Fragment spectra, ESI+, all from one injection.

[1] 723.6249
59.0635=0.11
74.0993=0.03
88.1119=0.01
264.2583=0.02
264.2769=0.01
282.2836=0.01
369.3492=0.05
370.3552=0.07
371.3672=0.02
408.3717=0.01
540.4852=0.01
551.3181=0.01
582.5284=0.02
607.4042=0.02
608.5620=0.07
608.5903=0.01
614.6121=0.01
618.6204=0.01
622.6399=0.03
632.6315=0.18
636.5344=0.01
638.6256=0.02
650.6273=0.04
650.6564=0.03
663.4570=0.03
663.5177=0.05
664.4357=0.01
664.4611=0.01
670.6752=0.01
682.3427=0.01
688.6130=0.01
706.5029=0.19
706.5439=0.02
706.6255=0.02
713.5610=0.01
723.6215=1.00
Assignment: Ion formula probably C43H83N2O6+. Another ion of the same compound would help confirm this. Elutes at 8.8 min.

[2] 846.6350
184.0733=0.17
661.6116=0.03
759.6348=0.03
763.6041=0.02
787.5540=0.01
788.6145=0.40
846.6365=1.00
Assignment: Ion formula probably C50H89NO7P+. A better scan would help confirm this. Elutes at 7.4 min.

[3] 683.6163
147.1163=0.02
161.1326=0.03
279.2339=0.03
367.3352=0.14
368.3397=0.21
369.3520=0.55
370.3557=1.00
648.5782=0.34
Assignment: Ion formula probably C45H80NO3+. What was isolated is the M+1 isotope of that ion. Elutes at 9.2 min.

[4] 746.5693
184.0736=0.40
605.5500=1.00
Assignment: Ion formula C41H81NO8P+; adduct and structure open. (p = 1.00). Elutes at 7.5 min.
Peaks: 184.0736: C5H15NO4P+ | 605.5500: C39H73O4+

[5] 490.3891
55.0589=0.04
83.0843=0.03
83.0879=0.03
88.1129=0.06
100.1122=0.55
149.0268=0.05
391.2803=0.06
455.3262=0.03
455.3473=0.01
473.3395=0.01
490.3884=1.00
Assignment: Ion C30H52NO4+, likely [M+H]+ of C30H51NO4; structure open. (p = 0.86). Elutes at 9.1 min.
Peaks: 88.1129: C5H14N+ | 100.1122: C6H14N+ | 490.3884: precursor

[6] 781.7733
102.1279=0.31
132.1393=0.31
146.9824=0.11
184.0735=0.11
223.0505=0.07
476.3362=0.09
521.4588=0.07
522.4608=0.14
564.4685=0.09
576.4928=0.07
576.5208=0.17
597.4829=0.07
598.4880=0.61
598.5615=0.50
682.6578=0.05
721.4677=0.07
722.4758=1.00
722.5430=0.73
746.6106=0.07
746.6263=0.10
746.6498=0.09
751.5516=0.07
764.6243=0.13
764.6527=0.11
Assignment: Fragments with one fitting formula: 132.1393 C7H18NO+, 102.1279 C6H16N+. Formula: undetermined. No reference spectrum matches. Elutes at 8.9 min.

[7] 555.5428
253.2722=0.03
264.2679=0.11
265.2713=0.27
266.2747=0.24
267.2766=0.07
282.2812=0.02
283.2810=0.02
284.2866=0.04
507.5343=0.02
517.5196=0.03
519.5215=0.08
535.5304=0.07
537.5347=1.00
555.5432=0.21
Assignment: Neutral losses: H2O to 537.5347. Ranked ion formulas (unconfirmed): C34H71N2O3+ (29% of fragment height). If right, neutral C34H70N2O3, [M+H]+. Assuming C34H71N2O3+: assigned ions: 537.5347 C34H69N2O2+, 264.2679 C18H34N+. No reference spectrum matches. Elutes at 7.1 min.

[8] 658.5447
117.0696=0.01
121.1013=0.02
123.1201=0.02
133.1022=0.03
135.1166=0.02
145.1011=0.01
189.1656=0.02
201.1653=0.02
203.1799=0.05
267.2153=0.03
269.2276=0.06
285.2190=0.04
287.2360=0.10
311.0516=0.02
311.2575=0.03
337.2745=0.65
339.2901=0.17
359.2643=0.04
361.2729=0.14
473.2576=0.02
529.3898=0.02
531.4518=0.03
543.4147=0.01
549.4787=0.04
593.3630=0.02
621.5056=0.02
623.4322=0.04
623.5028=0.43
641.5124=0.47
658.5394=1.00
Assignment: Ion formula probably C41H72NO5+. Elutes at 7.2 min.
Peaks: 133.1022: C10H13+ | 203.1799: C15H23+ | 269.2276: C20H29+ | 287.2360: C20H31O+ | 311.2575: C19H35O3+ | 337.2745: C21H37O3+ | 339.2901: C21H39O3+ | 361.2729: C23H37O3+ | 623.5028: C41H67O4+ loss of H2O + NH3 | 641.5124: C41H69O5+ loss of NH3 | 658.5394: precursor

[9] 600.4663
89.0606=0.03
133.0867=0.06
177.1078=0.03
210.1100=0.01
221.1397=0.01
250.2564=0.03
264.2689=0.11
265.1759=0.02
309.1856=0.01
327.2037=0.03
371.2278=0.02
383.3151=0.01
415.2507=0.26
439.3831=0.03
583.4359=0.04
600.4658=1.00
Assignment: Fragments with one fitting formula: 133.0867 C6H13O3+, 89.0606 C4H9O2+. Formula: undetermined. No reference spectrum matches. Elutes at 8.7 min.

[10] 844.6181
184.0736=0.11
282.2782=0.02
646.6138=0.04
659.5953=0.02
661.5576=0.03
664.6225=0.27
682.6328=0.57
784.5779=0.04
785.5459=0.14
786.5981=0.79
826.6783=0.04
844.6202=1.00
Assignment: Ion formula probably C48H88NNaO7P+. A better scan would help confirm this. Elutes at 7.5 min.

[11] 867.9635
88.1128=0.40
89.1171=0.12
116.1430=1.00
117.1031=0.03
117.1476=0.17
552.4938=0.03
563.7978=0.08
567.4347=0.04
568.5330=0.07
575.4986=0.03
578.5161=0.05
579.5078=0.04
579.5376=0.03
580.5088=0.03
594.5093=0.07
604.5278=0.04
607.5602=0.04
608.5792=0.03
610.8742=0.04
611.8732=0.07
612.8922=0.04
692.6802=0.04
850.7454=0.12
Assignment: Fragments with one fitting formula: 116.1430 C7H18N+, 88.1128 C5H14N+. Formula: undetermined. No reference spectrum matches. Elutes at 10.0 min.

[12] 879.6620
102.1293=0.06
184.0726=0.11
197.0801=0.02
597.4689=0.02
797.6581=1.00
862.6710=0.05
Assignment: Ion formula probably C50H92N2O8P+. Elutes at 9.8 min.

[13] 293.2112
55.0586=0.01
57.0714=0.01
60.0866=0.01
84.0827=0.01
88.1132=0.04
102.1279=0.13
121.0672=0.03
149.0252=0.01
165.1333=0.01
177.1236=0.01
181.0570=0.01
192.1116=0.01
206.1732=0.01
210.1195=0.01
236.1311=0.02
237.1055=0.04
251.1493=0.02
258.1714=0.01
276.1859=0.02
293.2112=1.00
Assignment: Neutral losses: NH3 to 276.1859. Fragments with one fitting formula: 102.1279 C6H16N+. Formula: undetermined. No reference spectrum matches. Elutes at 8.7 min.

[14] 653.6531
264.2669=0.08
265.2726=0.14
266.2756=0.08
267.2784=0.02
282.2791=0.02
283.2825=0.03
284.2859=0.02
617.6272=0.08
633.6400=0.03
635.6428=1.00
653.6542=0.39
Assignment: Neutral losses: H2O to 635.6428. Ranked ion formulas (unconfirmed): C41H85N2O3+ (34% of fragment height). If right, neutral C41H84N2O3, [M+H]+. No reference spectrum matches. Elutes at 8.9 min.

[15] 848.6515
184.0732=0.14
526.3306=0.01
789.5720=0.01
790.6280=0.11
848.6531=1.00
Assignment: Ion formula probably C50H91NO7P+. (p = 0.65). Elutes at 8.1 min.
Peaks: 184.0732: C5H15NO4P+ | 790.6280: C48H87O6P+• | 848.6531: precursor

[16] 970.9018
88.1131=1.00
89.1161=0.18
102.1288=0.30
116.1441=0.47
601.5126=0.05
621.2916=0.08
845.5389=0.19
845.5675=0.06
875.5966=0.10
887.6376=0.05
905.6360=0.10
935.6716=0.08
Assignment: Fragments with one fitting formula: 116.1441 C7H18N+, 88.1131 C5H14N+. Formula: undetermined. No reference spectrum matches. Elutes at 10.3 min.

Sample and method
Species: Homo sapiens
Study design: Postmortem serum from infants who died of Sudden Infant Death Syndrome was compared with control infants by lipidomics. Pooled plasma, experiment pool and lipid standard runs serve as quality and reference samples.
Run details: clinical group: Sudden Infant Death Syndrome; material: postmortem serum; method: positive mode
Project: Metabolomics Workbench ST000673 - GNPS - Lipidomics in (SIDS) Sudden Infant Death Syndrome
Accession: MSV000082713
